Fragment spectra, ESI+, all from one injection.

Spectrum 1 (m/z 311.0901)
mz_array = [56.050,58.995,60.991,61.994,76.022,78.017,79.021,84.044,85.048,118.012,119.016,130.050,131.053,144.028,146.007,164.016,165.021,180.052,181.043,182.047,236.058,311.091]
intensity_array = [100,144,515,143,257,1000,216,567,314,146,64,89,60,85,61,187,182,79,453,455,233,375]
Losses from the precursor: C2H5NO2 to 236.058, C5H7NO3 to 182.047. Low-mass fragments fit 130.050 C5H8NO3+, 84.044 C4H6NO+, 56.050 C3H6N+. tR 9.0 min. CE 57.

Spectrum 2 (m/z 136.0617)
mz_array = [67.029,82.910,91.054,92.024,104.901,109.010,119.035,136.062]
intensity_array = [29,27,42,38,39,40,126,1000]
The ion is C5H6N5+. A better scan would help confirm this. Confidence 0.98. tR 9.0 min. CE 57.
Peak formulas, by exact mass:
- 136.062 = C5H6N5+ (precursor)
- 119.035 = C5H3N4+ loss of NH3
- 92.024 = C4H2N3+ loss of CH4N2
- 67.029 = C3H3N2+ loss of C2H3N3

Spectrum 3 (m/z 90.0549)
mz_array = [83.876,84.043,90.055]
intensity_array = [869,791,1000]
The ion is C3H8NO2+. May be an in-source fragment. Much of the strong signal is not assigned to this ion. tR 9.0 min. CE 57.

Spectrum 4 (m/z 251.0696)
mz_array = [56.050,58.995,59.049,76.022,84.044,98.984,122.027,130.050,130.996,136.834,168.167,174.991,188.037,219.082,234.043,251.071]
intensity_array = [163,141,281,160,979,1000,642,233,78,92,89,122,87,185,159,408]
[M+H]+ of C8H14N2O5S; best candidate, uncertain: gamma-Glutamylcysteine, NC(CCC(=O)NC(CS)C(=O)O)C(=O)O. Confidence 0.62. tR 9.0 min. CE 57.
Peak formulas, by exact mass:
- 251.071 = C8H15N2O5S+ (precursor)
- 234.043 = C8H12NO5S+ loss of NH3
- 188.037 = C7H10NO3S+ loss of CH5NO2
- 130.050 = C5H8NO3+
- 122.027 = C3H8NO2S+
- 84.044 = C4H6NO+
- 76.022 = C2H6NS+
- 59.049 = C3H7O+
- 58.995 = C2H3S+
- 56.050 = C3H6N+
Possible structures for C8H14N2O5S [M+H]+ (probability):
- gamma-Glutamylcysteine, NC(CCC(=O)NC(CS)C(=O)O)C(=O)O, p=62%
- something else, p=38%

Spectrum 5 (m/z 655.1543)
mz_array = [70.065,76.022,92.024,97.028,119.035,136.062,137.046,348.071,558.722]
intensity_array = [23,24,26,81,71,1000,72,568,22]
Low-mass fragments fit 137.046 C5H5N4O+, 136.062 C5H6N5+, 119.035 C5H3N4+, 97.028 C5H5O2+. tR 9.0 min. CE 57.

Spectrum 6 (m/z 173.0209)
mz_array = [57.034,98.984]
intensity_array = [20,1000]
[M+H]+ of C3H9O6P; best candidate, uncertain: Glycerol 3-phosphate, O=P(O)(O)OCC(O)CO. Confidence 0.52. tR 9.0 min. CE 57.
Peak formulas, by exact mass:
- 98.984 = H4O4P+ loss of C3H6O2
Possible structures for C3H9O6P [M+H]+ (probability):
- Glycerol 3-phosphate, O=P(O)(O)OCC(O)CO, p=52%
- Glycerol 2-phosphate, O=P(O)(O)OC(CO)CO, p=13%
- something else, p=35%

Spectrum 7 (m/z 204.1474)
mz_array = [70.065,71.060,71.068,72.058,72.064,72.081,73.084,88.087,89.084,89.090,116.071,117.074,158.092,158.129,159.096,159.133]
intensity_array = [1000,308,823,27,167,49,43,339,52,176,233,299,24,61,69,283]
Low-mass fragments fit 88.087 C3H10N3+, 71.060 C3H7N2+, 70.065 C4H8N+. The spectrum may be mixed. tR 8.9 min. CE 57.

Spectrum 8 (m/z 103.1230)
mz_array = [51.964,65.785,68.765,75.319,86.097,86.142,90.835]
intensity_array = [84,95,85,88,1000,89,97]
C5H15N2+; most likely C5H14N2 as [M+H]+. No structure assigned. A better scan would help confirm this. Confidence 0.89. tR 9.0 min. CE 57.
Peak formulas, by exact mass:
- 86.097 = C5H12N+ loss of NH3
Possible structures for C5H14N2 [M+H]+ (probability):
- Cadaverine, NCCCCCN, p=14%
- Dimethylaminopropylamine, CN(C)CCCN, p=9%
- N-Isopropylethylenediamine, CC(C)NCCN, p=7%
- N'-methyl-N'-propan-2-ylmethanediamine, CC(C)N(C)CN, p=4%
- 1-N'-propan-2-ylethane-1,1-diamine, CC(C)NC(C)N, p=4%
- something else, p=62%

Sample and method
Organism or sample type: Homo sapiens
Acquired on: Thermo Q Exactive HF hybrid Orbitrap
Treatment: mock infection (DMEM only)
Material: A549 cells
Strain: A549
Time: 4 days
Sample metadata: genotype: Human
Title: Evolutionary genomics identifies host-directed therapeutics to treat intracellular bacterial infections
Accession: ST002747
